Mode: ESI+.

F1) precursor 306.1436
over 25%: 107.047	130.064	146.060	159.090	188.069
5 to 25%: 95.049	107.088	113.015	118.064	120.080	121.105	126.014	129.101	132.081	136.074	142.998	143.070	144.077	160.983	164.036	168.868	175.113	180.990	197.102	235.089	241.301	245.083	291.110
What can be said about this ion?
Best ion formula, uncertain: C15H20N3O4+. Class: Carboxylic acids and derivatives. Retention 1.9 min.
Fragment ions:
  m/z 95.049 C6H7O+
  m/z 118.064 C8H8N+
  m/z 120.080 C8H10N+
  m/z 129.101 C6H13N2O+
  m/z 130.064 C9H8N+
  m/z 136.074 C8H10NO+
  m/z 143.070 C7H11O3+
  m/z 146.060 C9H8NO+
  m/z 159.090 C10H11N2+
  m/z 188.069 C11H10NO2+
  m/z 197.102 C10H15NO3+•
Ranked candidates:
  Thr-Trp, CC(O)C(N)C(=O)NC(Cc1c[nH]c2ccccc12)C(=O)O as [M+H]+ (15%)
  3-(1H-indol-3-yl)-2-(3-oxobutanoylamino)propanoic acid, CC(=O)CC(=O)NC(Cc1c[nH]c2ccccc12)C(=O)O as [M+NH4]+ (4%)
  not listed (81%)

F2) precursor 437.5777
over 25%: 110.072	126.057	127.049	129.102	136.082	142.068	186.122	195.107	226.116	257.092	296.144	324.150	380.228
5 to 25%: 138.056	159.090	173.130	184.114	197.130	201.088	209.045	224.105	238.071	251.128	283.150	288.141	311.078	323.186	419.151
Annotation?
Small ions: 159.090 C10H11N2+, 129.102 C6H13N2O+, 127.049 C5H7N2O2+. Retention 2.6 min.

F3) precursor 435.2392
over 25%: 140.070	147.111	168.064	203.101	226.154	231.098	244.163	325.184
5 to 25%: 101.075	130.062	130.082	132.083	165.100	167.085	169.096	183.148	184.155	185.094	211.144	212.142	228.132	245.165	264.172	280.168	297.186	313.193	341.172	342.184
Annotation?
Small ions: 147.111 C6H15N2O2+. Retention 2.1 min.

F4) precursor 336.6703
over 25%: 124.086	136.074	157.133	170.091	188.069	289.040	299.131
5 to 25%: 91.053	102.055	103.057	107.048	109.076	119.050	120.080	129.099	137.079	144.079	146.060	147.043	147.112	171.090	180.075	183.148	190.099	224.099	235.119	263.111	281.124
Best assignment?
Small ions: 120.080 C8H10N+, 109.076 C6H9N2+, 102.055 C4H8NO2+. Retention 2.4 min.

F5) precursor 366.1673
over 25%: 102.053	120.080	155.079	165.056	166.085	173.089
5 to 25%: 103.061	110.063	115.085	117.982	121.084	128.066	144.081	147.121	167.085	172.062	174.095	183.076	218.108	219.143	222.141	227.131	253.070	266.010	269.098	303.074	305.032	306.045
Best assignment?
Ion C17H24N3O6+, likely [M+H]+ of C17H23N3O6; structure open. A better scan would help confirm this. Retention 2.0 min.
Fragment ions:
  m/z 115.085 C5H11N2O+
  m/z 120.080 C8H10N+
  m/z 165.056 C12H7N+•
  m/z 166.085 C9H12NO2+
  m/z 167.085 C13H11+
  m/z 172.062 C10H8N2O+•
  m/z 183.076 C8H11N2O3+
  m/z 253.070 C12H13O6+
Ranked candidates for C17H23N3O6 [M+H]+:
  Glu-Ala-Phe, CC(NC(=O)C(N)CCC(=O)O)C(=O)NC(Cc1ccccc1)C(=O)O (28%)
  Ala-Glu-Phe, CC(N)C(=O)NC(CCC(=O)O)C(=O)NC(Cc1ccccc1)C(=O)O (12%)
  not listed (60%)

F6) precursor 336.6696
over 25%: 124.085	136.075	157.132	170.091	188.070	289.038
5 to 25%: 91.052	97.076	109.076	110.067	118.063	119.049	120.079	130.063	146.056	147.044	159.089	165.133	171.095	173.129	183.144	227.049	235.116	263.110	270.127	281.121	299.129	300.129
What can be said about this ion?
Small ions: 109.076 C6H9N2+, 97.076 C5H9N2+. Retention 2.4 min.

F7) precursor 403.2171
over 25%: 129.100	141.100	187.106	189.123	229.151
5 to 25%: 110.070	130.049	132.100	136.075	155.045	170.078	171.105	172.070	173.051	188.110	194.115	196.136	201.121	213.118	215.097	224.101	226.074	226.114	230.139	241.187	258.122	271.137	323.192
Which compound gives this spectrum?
Small ions: 172.070 C6H10N3O3+, 136.075 C8H10NO+, 130.049 C5H8NO3+, 110.070 C5H8N3+. Retention 2.6 min.

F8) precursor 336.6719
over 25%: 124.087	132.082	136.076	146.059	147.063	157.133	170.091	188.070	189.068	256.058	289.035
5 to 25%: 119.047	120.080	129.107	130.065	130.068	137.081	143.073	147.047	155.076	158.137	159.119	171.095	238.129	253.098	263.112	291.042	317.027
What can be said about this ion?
Small ions: 130.065 C9H8N+, 120.080 C8H10N+. Retention 2.2 min.

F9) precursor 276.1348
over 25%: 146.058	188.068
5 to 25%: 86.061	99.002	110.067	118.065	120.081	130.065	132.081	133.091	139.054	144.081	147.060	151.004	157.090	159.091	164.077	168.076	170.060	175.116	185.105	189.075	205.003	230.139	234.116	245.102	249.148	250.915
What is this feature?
Ion C14H18N3O3+, likely [M+H]+ of C14H17N3O3; structure open. Much of the strong signal is not assigned to this ion. Retention 2.0 min.

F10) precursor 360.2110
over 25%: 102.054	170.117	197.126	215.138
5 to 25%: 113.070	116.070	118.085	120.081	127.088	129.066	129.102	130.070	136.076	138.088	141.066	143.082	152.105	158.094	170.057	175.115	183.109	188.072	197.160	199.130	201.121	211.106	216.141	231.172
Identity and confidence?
Ion C16H30N3O6+, likely [M+H]+ of C16H29N3O6; structure open. A better scan would help confirm this. Retention 2.6 min.
Fragment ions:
  m/z 102.054 C4H8NO2+
  m/z 113.070 C5H9N2O+
  m/z 116.070 C5H10NO2+
  m/z 118.085 C5H12NO2+
  m/z 129.066 C5H9N2O2+
  m/z 129.102 C6H13N2O+
  m/z 136.076 C8H10NO+
  m/z 138.088 C3H12N3O3+
  m/z 141.066 C6H9N2O2+
  m/z 143.082 C6H11N2O2+
  m/z 170.117 C9H16NO2+
  m/z 201.121 C9H17N2O3+
  m/z 211.106 C10H15N2O3+
  m/z 215.138 C10H19N2O3+
  m/z 231.172 C14H21N3+•

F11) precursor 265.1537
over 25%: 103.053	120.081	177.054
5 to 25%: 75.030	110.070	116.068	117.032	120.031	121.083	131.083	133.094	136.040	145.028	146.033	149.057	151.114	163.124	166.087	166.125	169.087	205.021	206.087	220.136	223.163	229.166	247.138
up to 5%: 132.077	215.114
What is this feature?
Ion C14H21N2O3+, likely [M+H]+ of C14H20N2O3; structure open. Retention 2.3 min.
Fragment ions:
  m/z 103.053 C8H7+
  m/z 117.032 C8H5O+
  m/z 120.081 C8H10N+
  m/z 145.028 C9H5O2+
  m/z 177.054 C10H9O3+ (C4H12N2 lost)
Ranked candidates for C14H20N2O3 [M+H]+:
  2-(butylcarbamoylamino)-3-phenylpropanoic acid, CCCCNC(=O)NC(Cc1ccccc1)C(=O)O (15%)
  Phenamide, CC(C)(N)CC(=O)NC(Cc1ccccc1)C(=O)O (5%)
  2-(butan-2-ylcarbamoylamino)-3-phenylpropanoic acid, CCC(C)NC(=O)NC(Cc1ccccc1)C(=O)O (3%)
  not listed (77%)

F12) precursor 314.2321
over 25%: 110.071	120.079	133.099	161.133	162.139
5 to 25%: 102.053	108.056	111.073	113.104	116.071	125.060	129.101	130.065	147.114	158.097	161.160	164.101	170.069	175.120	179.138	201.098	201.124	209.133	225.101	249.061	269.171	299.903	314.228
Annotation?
Best ion formula, uncertain: C17H32NO4+. A better scan would help confirm this. Retention 2.6 min.

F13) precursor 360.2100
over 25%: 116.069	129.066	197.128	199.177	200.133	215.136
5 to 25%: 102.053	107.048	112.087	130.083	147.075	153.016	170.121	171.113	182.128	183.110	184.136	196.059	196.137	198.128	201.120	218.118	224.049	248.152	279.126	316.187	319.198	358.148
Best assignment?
Best ion formula, uncertain: C16H30N3O6+. A better scan would help confirm this. Retention 2.0 min.
Fragment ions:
  m/z 102.053 C4H8NO2+
  m/z 107.048 C7H7O+
  m/z 116.069 C5H10NO2+
  m/z 129.066 C5H9N2O2+
  m/z 147.075 C5H11N2O3+
  m/z 153.016 C5H3N3O3+•
  m/z 171.113 C8H15N2O2+
  m/z 182.128 C9H16N3O+
  m/z 196.059 C9H10NO4+
  m/z 197.128 C10H17N2O2+
  m/z 198.128 C14H16N+
  m/z 215.136 C10H19N2O3+
  m/z 248.152 C14H20N2O2+•

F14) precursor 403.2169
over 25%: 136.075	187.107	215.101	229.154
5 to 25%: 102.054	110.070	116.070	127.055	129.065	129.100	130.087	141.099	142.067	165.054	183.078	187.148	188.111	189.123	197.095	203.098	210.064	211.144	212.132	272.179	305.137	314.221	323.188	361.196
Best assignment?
Small ions: 116.070 C5H10NO2+, 102.054 C4H8NO2+. Retention 2.6 min.

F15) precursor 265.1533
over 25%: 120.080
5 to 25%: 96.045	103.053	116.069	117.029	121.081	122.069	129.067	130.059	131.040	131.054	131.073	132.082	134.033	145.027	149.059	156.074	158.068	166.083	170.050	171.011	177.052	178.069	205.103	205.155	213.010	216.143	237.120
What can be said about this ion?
Best ion formula, uncertain: C14H21N2O3+. Class: Carboxylic acids and derivatives. Retention 2.2 min.
Fragment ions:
  m/z 103.053 C8H7+
  m/z 116.069 C5H10NO2+
  m/z 117.029 C3H5N2O3+
  m/z 120.080 C8H10N+
  m/z 145.027 C9H5O2+
  m/z 149.059 C9H9O2+
  m/z 177.052 C10H9O3+ (C4H12N2 lost)

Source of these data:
Listed for the study as a whole: Homo sapiens, Rattus norvegicus
Instrument: maXis
Preparation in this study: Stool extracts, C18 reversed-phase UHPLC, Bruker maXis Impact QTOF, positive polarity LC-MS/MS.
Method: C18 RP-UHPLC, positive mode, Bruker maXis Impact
Material: stool
Data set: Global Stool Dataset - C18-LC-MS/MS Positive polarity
